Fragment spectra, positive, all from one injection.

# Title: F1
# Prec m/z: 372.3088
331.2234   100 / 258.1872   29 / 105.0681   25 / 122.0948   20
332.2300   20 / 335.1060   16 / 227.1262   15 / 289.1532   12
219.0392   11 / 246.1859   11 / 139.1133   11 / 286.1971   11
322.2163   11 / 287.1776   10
Tentative composition C21H42NO4+. A better scan would help confirm this. Much of the strong signal is not assigned to this ion. tR 387 s.

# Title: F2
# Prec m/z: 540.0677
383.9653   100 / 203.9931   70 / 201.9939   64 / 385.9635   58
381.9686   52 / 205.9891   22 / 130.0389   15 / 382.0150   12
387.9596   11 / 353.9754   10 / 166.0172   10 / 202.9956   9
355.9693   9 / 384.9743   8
Likely inorganic or metal-containing ion. (p = 0.80). tR 390 s.

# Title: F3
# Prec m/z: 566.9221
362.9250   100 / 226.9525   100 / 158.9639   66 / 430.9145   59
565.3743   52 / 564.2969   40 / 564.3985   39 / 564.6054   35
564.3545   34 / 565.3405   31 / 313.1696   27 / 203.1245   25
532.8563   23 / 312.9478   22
Likely inorganic or metal-containing ion. A better scan would help confirm this. (p = 0.76). tR 656 s.

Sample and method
Species: Cyanobacteria
Acquired on: maXis
Preparation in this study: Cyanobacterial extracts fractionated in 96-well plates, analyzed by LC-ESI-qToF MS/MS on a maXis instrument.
Sample metadata: method: LC-ESI-qToF MS/MS, maXis
Project: Cyanobacteria
Accession: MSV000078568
